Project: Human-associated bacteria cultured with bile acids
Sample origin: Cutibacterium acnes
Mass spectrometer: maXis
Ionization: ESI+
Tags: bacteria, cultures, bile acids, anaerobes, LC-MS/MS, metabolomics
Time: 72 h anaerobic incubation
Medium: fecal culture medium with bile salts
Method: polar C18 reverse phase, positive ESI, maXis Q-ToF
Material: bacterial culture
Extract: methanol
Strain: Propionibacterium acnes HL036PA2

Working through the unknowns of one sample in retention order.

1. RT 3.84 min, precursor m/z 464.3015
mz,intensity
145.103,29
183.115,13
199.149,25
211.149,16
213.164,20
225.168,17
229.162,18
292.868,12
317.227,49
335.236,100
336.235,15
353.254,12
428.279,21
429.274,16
Ion C26H42NO6+, likely [M+H]+ of C26H41NO6; structure open. Class: Steroids and steroid derivatives.
Chance of each structure for C26H41NO6 [M+H]+: 7-oxo-glycodeoxycholate, CC(CCC(=O)NCC(=O)O)C1CCC2C3C(=O)CC4CC(O)CCC4(C)C3CC(O)C12C, p=0.15; CC(CCC(=O)NCC(=O)O)C1CCC2C3C(O)CC4CC(=O)CCC4(C)C3CC(O)C12C (in silico), p=0.03; something else, p=0.82
Assigned peaks: 199.149 C15H19+; 213.164 C16H21+; 317.227 C24H29+ (loss of C2H13NO6); 335.236 C24H31O+ (loss of C2H11NO5); 353.254 C20H35NO4+•; 428.279 C26H38NO4+ (loss of 2 H2O)

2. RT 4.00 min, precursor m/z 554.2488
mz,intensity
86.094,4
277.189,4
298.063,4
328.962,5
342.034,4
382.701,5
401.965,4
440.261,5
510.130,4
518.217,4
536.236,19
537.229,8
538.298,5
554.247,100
Precursor loses H2O to 536.236. No formula scored well. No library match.

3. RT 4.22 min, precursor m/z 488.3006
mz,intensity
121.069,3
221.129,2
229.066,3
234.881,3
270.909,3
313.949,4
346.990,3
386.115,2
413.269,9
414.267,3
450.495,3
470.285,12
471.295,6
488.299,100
The ion is C26H43NNaO6+. A better scan would help confirm this.

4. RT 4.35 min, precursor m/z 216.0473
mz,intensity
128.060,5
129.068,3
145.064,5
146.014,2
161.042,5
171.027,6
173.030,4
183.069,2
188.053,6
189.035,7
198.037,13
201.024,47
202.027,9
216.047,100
Ion C12H10NOS+, likely [M+H]+ of C12H9NOS; structure open. A better scan would help confirm this.
Assigned peaks: 145.064 C10H9O+ (loss of C2HNS); 161.042 C10H9S+ (loss of C2HNO); 171.027 C11H7S+ (loss of CH3NO); 188.053 C11H10NS+ (loss of CO); 198.037 C12H8NS+ (loss of H2O); 201.024 C11H7NOS+•; 216.047 precursor

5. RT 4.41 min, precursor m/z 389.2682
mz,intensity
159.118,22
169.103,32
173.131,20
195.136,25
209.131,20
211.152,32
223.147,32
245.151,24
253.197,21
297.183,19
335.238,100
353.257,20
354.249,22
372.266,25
The ion is C24H37O4+. Some main peaks are unassigned, so the spectrum may be mixed.

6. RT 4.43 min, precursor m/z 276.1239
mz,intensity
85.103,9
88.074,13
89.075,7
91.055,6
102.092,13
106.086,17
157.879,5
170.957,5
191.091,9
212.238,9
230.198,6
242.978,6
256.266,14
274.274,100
Small ions: 106.086 C4H12NO2+, 102.092 C5H12NO+, 91.055 C7H7+. No formula scored well. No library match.

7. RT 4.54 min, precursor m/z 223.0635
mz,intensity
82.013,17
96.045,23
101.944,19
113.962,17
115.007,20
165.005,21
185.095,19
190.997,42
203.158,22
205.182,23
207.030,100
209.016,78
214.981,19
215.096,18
Tentative composition C9H19S3+. A better scan would help confirm this. Some main peaks are unassigned, so the spectrum may be mixed.

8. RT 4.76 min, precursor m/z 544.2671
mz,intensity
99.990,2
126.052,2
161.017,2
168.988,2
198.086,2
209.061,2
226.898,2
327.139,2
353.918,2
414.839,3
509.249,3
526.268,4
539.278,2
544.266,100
Tentative composition C31H39NNaO6+. A better scan would help confirm this.

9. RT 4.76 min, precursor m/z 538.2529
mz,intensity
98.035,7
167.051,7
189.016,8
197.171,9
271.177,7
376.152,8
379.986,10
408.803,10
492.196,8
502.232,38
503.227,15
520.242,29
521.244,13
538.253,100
Precursor loses H2O to 520.242, 2 H2O to 502.232. No formula scored well. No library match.

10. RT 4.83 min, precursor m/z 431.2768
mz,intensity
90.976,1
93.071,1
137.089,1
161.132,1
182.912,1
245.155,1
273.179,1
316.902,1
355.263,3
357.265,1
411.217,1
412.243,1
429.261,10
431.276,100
The ion is C24H40NaO5+.

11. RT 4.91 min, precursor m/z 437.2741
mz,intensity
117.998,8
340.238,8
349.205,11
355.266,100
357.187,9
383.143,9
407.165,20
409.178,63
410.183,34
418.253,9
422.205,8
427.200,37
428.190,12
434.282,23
Tentative composition C25H41O4S+. A better scan would help confirm this. Some main peaks are unassigned, so the spectrum may be mixed.

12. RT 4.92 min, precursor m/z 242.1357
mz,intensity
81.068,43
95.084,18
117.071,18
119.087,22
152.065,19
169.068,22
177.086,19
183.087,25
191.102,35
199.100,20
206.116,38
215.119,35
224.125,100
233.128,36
Precursor loses H2O to 224.125. No formula scored well. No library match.

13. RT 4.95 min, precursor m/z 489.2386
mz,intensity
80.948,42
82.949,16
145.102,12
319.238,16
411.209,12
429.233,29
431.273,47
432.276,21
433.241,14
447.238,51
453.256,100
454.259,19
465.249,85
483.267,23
Small ions: 145.102 C11H13+. No formula scored well. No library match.

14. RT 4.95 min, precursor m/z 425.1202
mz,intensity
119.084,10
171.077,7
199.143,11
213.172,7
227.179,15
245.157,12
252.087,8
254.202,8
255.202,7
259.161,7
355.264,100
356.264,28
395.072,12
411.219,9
Tentative composition C21H22NaO8+. A better scan would help confirm this. Some main peaks are unassigned, so the spectrum may be mixed.

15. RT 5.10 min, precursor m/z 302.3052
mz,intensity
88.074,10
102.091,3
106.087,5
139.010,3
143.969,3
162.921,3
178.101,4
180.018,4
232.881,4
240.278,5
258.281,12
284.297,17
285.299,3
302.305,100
Ion C18H40NO2+, likely [M+H]+ of C18H39NO2; structure open.

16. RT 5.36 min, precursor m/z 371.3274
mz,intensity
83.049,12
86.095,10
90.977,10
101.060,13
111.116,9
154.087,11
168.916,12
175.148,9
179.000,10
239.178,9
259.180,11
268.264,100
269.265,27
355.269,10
Tentative composition C21H43N2O3+.
Assigned peaks: 83.049 C5H7O+; 101.060 C5H9O2+; 111.116 C8H15+; 175.148 C13H19+ (loss of C8H24N2O3); 268.264 C17H34NO+ (loss of C4H9NO2)

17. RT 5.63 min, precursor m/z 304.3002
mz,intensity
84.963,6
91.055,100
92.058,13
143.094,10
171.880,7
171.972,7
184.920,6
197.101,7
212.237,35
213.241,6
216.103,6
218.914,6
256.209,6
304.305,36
[M]+ of C21H38N; probably Benzododecinium, CCCCCCCCCCCC[N+](C)(C)Cc1ccccc1 or a near isomer. Class: Benzene and substituted derivatives. A better scan would help confirm this.
Chance of each structure for C21H38N [M]+: Benzododecinium, CCCCCCCCCCCC[N+](C)(C)Cc1ccccc1, p=0.87; something else, p=0.13
Assigned peaks: 91.055 C7H7+; 212.237 C14H30N+ (loss of C7H8)

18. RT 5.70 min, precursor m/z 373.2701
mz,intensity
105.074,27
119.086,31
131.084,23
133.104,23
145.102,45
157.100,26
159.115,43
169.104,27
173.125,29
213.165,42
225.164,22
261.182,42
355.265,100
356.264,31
Small ions: 119.086 C9H11+. No formula scored well. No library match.

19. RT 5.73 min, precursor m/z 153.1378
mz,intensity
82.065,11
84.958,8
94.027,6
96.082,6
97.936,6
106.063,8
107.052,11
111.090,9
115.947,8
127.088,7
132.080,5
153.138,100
Tentative composition C9H17N2+. A better scan would help confirm this.

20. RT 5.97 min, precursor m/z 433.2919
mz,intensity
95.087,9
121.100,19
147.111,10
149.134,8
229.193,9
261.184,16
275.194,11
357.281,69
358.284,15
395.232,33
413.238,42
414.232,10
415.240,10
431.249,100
Tentative composition C24H42NaO5+. This ion alone may not settle the call. Some main peaks are unassigned, so the spectrum may be mixed.

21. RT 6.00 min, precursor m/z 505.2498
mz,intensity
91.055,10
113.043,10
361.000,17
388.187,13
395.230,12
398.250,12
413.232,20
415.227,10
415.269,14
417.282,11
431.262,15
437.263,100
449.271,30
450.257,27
Tentative composition C25H37N4O5S+. A better scan would help confirm this. Some main peaks are unassigned, so the spectrum may be mixed.

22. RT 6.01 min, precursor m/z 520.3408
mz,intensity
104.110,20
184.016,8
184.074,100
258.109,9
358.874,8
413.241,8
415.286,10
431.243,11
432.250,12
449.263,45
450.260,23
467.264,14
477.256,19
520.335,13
Ion C26H51NO7P+, likely [M+H]+ of C26H50NO7P; structure open. Class: Glycerophospholipids.
Assigned peaks: 184.016 C7H7NO3P+; 184.074 C5H15NO4P+; 258.109 C8H21NO6P+; 415.286 C26H39O4+ (loss of H12NO3P); 431.243 C21H38NO6P+•; 432.250 C21H39NO6P+ (loss of C5H12O); 450.260 C21H41NO7P+ (loss of C5H10); 520.335 precursor

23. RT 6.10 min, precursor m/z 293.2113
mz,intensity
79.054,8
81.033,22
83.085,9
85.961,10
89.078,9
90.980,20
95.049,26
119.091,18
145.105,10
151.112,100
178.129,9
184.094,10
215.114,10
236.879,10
Ion C18H29O3+, likely [M+H]+ of C18H28O3; structure open.
Chance of each structure for C18H28O3 [M+H]+: Mueggelone, CCC=CCC1OC1C=CC1CCCCCCCC(=O)O1, p=0.15; something else, p=0.85
Assigned peaks: 79.054 C6H7+; 81.033 C5H5O+; 83.085 C6H11+; 95.049 C6H7O+ (loss of C12H22O2); 151.112 C10H15O+ (loss of C8H14O2)

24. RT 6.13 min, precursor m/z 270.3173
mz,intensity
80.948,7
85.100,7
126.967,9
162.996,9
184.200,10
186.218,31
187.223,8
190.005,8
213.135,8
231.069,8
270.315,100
The ion is C18H40N+. A better scan would help confirm this.

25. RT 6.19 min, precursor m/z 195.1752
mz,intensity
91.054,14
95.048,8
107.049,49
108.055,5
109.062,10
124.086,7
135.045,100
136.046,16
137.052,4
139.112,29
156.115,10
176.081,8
Ion C13H23O+, likely [M+H]+ of C13H22O; structure open. Some main peaks are unassigned, so the spectrum may be mixed.

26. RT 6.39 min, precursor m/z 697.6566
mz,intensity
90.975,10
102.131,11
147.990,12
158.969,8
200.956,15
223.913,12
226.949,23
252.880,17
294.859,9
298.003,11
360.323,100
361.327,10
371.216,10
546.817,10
The ion is C44H86N2NaO2+. A better scan would help confirm this.

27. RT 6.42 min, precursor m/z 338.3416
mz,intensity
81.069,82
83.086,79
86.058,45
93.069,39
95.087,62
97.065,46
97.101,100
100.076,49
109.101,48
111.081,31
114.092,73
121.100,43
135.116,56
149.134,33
Ion C22H44NO+, likely [M+H]+ of C22H43NO; structure open. Class: Fatty Acyls.
Assigned peaks: 81.069 C6H9+; 83.086 C6H11+; 93.069 C7H9+; 97.065 C6H9O+; 97.101 C7H13+; 100.076 C5H10NO+; 109.101 C8H13+; 114.092 C6H12NO+; 121.100 C9H13+; 135.116 C10H15+

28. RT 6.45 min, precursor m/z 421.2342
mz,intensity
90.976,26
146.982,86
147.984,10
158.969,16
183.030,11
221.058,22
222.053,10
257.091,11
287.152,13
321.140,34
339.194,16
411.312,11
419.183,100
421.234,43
The ion is C18H39NaO7P+.

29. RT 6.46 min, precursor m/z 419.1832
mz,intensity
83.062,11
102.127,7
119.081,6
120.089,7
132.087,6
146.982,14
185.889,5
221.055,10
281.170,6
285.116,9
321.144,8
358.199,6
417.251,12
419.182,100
Small ions: 119.081 C4H11N2O2+, 102.127 C6H16N+. No formula scored well. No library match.
